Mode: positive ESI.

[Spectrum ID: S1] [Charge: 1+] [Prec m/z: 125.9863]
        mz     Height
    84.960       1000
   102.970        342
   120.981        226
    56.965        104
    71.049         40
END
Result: Reads as calcium adduct ion (CaC3H4NO2+). Elutes at 211 s.

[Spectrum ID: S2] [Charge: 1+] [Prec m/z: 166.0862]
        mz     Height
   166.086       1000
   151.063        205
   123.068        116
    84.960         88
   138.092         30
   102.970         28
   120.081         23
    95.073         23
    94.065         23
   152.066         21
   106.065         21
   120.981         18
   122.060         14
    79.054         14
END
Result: Likely formula C9H11NO2 ([M+H]+, ion C9H12NO2+). Elutes at 214 s.

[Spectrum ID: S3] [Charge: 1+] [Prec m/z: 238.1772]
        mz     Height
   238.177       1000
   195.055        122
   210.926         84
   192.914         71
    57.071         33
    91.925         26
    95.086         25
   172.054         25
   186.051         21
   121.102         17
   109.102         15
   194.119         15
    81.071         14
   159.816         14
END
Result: Ion formula C12H25NNaO2+; adduct and structure open. Another ion of the same compound would help confirm this. Elutes at 215 s.

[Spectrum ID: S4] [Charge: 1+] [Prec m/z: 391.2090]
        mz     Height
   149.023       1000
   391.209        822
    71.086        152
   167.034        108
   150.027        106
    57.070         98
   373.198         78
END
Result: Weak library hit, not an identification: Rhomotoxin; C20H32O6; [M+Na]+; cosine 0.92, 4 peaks. No formula scored well. Low-mass fragments fit 71.086 C5H11+, 57.070 C4H9+. Elutes at 216 s.

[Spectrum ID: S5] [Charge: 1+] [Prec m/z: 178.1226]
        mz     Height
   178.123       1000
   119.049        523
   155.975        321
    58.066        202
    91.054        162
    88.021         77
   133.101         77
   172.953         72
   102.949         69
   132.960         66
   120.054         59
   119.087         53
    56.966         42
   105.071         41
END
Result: Assigned ions: 119.049 C8H7O+, 58.066 C3H8N+. Likely formula C11H16NO ([M]+, ion C11H16NO+). Elutes at 218 s.
Ranked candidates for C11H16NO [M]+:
trimethyl(phenacyl)azanium, C[N+](C)(C)CC(=O)c1ccccc1, p=0.15
(2-formylphenyl)methyl-trimethylazanium, C[N+](C)(C)Cc1ccccc1C=O, p=0.13
(4-formylphenyl)methyl-trimethylazanium, C[N+](C)(C)Cc1ccc(C=O)cc1, p=0.04
something else, p=0.68

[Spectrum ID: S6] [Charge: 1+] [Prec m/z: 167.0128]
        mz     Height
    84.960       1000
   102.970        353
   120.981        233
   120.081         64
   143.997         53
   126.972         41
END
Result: Likely inorganic or metal-containing ion. Elutes at 220 s.

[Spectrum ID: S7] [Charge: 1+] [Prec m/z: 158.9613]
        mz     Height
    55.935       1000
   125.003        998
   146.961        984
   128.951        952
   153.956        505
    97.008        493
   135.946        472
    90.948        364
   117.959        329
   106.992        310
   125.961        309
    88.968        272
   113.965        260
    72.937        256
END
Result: Likely inorganic or metal-containing ion. Elutes at 220 s.

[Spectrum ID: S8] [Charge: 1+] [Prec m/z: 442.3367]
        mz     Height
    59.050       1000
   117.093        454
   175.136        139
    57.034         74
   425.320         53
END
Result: Likely PPG (7), CC(O)COC(C)COC(C)COC(C)COC(C)COC(C)COC(C)CO (C21H44O8, [M+NH4]+). Likely class: Organooxygen compounds. Elutes at 220 s.
Ranked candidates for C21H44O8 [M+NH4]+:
PPG (7), CC(O)COC(C)COC(C)COC(C)COC(C)COC(C)COC(C)CO, p=0.86
CC(O)COCC(C)OCC(C)OCC(C)OCC(C)OCC(C)OCC(C)O, p=0.03
something else, p=0.11

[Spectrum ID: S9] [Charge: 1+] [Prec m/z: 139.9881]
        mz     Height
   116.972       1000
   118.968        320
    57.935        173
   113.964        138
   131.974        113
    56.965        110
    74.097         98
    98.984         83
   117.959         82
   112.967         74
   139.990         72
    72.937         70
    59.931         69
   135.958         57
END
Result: Likely inorganic or metal-containing ion. Elutes at 222 s.

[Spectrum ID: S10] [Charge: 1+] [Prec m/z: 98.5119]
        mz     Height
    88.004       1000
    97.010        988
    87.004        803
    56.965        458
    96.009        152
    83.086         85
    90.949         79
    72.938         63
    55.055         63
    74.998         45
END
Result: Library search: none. No formula scored well. Elutes at 225 s.

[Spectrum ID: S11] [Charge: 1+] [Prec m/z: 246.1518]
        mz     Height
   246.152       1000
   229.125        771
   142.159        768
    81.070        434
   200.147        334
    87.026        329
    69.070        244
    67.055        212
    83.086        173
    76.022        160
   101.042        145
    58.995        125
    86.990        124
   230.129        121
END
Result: Peaks explained: 229.125 C12H21O2S+, 200.147 C11H22NS+, 142.159 C9H20N+, 87.026 C4H7S+, 81.070 C6H9+, 69.070 C5H9+. Likely 2-octyl-1,3-thiazolidine-4-carboxylic acid, CCCCCCCCC1NC(C(=O)O)CS1 (C12H23NO2S, [M+H]+). Likely class: Carboxylic acids and derivatives. Elutes at 231 s.
Ranked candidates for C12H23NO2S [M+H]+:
2-octyl-1,3-thiazolidine-4-carboxylic acid, CCCCCCCCC1NC(C(=O)O)CS1, p=0.70
something else, p=0.30

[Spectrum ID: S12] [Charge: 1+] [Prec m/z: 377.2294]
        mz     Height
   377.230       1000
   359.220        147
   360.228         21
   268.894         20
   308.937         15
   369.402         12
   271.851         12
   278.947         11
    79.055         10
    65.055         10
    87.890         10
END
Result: Likely formula C20H34O5 ([M+Na]+, ion C20H34NaO5+). Elutes at 234 s.
Ranked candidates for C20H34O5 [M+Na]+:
dinoprost, CCCCCC(O)C=CC1C(O)CC(O)C1CC=CCCCC(=O)O, p=0.30
alprostadil, CCCCCC(O)C=CC1C(O)CC(=O)C1CCCCCCC(=O)O, p=0.10
PGD1, CCCCCC(O)C=CC1C(=O)CC(O)C1CCCCCCC(=O)O, p=0.04
something else, p=0.56

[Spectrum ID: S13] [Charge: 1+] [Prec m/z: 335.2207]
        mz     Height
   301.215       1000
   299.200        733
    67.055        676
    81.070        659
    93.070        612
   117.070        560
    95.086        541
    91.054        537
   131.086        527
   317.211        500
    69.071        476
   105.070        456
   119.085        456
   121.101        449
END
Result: Ion formula C20H31O4+; adduct and structure open. This scan alone may not settle the call. Elutes at 237 s.

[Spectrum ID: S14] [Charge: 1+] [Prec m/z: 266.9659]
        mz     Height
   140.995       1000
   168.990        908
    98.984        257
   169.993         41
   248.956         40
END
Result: Assigned ions: 248.956 C3H7O9P2+, 168.990 C3H6O6P+, 140.995 C2H6O5P+, 98.984 H4O4P+. Likely 2,3-Bisphosphoglyceric acid, O=C(O)C(COP(=O)(O)O)OP(=O)(O)O (C3H8O10P2, [M+H]+). Likely class: Organic phosphonic acids and derivatives. Elutes at 239 s.
Ranked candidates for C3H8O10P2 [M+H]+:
2,3-Bisphosphoglyceric acid, O=C(O)C(COP(=O)(O)O)OP(=O)(O)O, p=0.77
1,3-Bisphosphoglyceric acid, O=C(OP(=O)(O)O)C(O)COP(=O)(O)O, p=0.09
(1,2-dihydroxy-3-oxo-3-phosphonooxypropyl)phosphonic acid, O=C(OP(=O)(O)O)C(O)C(O)P(=O)(O)O, p=0.03
something else, p=0.11

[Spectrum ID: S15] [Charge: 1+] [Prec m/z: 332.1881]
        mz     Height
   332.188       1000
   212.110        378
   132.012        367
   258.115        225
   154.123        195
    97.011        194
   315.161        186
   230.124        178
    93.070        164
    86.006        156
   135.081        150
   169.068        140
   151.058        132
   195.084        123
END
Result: Likely formula C16H29NO4S ([M+H]+, ion C16H30NO4S+). Likely class: Carboxylic acids and derivatives. Elutes at 240 s.
Ranked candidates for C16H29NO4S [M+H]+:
CCCCOC(=O)CCCCCCCC1NC(C(=O)O)CS1 (in silico), p=0.15
something else, p=0.85

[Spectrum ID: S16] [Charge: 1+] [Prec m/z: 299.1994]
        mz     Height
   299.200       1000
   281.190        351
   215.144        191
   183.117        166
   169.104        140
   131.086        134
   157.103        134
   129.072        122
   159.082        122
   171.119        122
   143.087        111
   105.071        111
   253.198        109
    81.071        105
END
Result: Ion formula C20H27O2+; adduct and structure open. This scan alone may not settle the call. Elutes at 240 s.

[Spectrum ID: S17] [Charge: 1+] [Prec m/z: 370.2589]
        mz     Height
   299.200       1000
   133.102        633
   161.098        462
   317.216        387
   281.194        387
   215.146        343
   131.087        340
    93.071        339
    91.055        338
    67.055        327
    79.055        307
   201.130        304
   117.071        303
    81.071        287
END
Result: Ion formula C20H36NO5+; adduct and structure open. This scan alone may not settle the call. Elutes at 240 s.

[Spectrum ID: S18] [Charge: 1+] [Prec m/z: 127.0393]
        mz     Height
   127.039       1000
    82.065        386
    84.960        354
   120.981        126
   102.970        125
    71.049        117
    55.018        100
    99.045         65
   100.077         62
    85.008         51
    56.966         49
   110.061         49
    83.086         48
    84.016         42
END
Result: Ion formula C6H7O3+; adduct and structure open. Another ion of the same compound would help confirm this. Elutes at 245 s.

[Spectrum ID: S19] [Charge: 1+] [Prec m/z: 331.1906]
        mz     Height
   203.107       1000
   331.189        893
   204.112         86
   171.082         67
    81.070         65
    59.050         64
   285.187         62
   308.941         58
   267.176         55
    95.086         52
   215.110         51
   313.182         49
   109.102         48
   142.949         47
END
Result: Main product ions: 285.187 C19H25O2+, 267.176 C19H23O+, 203.107 C13H15O2+, 95.086 C7H11+, 81.070 C6H9+, 59.050 C3H7O+. Tentatively 15-Hydroxy-7-oxodehydroabietic acid, CC(C)(O)c1ccc2c(c1)C(=O)CC1C(C)(C(=O)O)CCCC21C (C20H26O4, [M+H]+). Likely class: Prenol lipids. Elutes at 247 s.
Ranked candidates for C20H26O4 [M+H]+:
15-Hydroxy-7-oxodehydroabietic acid, CC(C)(O)c1ccc2c(c1)C(=O)CC1C(C)(C(=O)O)CCCC21C, p=0.59
something else, p=0.41

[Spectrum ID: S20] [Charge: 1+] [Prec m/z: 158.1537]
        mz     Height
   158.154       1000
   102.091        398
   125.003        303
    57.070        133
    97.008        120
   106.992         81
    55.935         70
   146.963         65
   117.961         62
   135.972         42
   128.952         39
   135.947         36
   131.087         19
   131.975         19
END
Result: Likely formula C9H19NO ([M+H]+, ion C9H20NO+). Elutes at 247 s.

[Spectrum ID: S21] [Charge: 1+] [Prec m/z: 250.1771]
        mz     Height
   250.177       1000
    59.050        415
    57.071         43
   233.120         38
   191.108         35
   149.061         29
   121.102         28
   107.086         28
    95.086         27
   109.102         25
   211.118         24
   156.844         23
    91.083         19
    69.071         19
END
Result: [M+Na]+ of C13H25NO2; a weak lead is 13-aminotridec-8-enoic acid, NCCCCC=CCCCCCCC(=O)O or something close to it. Likely class: Fatty Acyls. Another ion of the same compound would help confirm this. Elutes at 247 s.

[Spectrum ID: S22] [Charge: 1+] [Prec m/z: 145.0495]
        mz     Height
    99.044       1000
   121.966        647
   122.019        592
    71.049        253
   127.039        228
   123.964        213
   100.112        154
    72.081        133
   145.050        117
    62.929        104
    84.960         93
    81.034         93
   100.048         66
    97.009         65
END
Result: Peaks explained: 127.039 C6H7O3+, 99.044 C5H7O2+, 71.049 C4H7O+. Ion formula C6H9O4+; adduct and structure open. Some main peaks are unassigned, so the spectrum may be mixed. Elutes at 248 s.

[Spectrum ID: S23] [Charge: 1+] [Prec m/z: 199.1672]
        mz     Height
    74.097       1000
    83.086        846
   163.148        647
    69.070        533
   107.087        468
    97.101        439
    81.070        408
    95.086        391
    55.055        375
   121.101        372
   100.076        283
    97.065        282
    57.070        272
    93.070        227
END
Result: Assigned ions: 163.148 C12H19+, 107.087 C8H11+, 97.101 C7H13+, 83.086 C6H11+, 81.070 C6H9+, 69.070 C5H9+. Ion formula C12H23O2+; adduct and structure open. Elutes at 248 s.
Ranked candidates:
5-Dodecanolide, CCCCCCCC1CCCC(=O)O1 as [M+H]+, p=0.30
3-hydroxylauric acid, CCCCCCCCCC(O)CC(=O)O as [M+H-H2O]+, p=0.03
something else, p=0.67

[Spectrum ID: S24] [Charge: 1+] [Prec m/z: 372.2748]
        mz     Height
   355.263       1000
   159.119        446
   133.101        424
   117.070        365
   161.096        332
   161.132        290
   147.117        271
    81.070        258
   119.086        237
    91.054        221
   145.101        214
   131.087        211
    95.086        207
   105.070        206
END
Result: Assigned ions: 161.132 C12H17+, 161.096 C11H13O+, 133.101 C10H13+, 117.070 C9H9+. Ion formula C20H38NO5+; adduct and structure open. Elutes at 249 s.

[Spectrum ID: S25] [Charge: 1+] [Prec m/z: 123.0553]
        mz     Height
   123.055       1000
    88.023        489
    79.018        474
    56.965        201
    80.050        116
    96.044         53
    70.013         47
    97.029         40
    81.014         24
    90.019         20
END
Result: Likely formula C6H6N2O ([M+H]+, ion C6H7N2O+). Elutes at 251 s.

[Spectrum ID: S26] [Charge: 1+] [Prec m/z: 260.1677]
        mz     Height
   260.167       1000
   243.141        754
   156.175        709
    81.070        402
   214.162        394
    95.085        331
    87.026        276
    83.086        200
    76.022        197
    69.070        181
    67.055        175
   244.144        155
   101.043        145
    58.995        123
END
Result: Assigned ions: 243.141 C13H23O2S+, 214.162 C12H24NS+, 156.175 C10H22N+, 95.085 C7H11+, 87.026 C4H7S+, 81.070 C6H9+. Tentatively 2-nonyl-1,3-thiazolidine-4-carboxylic acid, CCCCCCCCCC1NC(C(=O)O)CS1 (C13H25NO2S, [M+H]+). Likely class: Carboxylic acids and derivatives. Elutes at 251 s.
Ranked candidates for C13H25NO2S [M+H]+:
2-nonyl-1,3-thiazolidine-4-carboxylic acid, CCCCCCCCCC1NC(C(=O)O)CS1, p=0.57
something else, p=0.43

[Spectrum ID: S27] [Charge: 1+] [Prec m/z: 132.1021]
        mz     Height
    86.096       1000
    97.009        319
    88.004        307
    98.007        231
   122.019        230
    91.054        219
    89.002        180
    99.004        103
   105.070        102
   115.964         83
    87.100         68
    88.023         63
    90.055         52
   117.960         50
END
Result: Likely formula C6H13NO2 ([M+H]+, ion C6H14NO2+). Some main peaks are unassigned, so the spectrum may be mixed. Elutes at 254 s.

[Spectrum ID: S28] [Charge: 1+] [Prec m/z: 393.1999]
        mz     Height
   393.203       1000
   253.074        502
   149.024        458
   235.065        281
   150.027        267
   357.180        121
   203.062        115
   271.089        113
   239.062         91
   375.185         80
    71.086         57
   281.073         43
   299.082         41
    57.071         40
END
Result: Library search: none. Tentative formulas, best first: C21H27F2N2O3+ 0.86. Top candidate: [M+H]+ of C21H26F2N2O3. Precursor loses 2 H2O to 357.180. Low-mass fragments fit 71.086 C5H11+, 57.071 C4H9+. Elutes at 256 s.

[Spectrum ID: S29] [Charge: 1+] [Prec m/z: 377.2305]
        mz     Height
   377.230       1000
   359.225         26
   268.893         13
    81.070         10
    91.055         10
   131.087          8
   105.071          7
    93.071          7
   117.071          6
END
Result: Ion formula C20H34NaO5+; adduct and structure open. This scan alone may not settle the call. Elutes at 259 s.

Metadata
Source: Mus musculus
Acquired on: Q-Exactive
Preparation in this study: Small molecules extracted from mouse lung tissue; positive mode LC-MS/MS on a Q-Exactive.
Medium: high-fat diet
Method: positive mode LC-MS/MS, Q-Exactive
Material: lung tissue
Latitude and longitude as deposited: 32.84 N, 117.26 W
Time: 6 weeks
Setting: On counter
Genotype: LDLR knockout
Treatment: air control
Data set: Mouse Lung Tissue Extract
MassIVE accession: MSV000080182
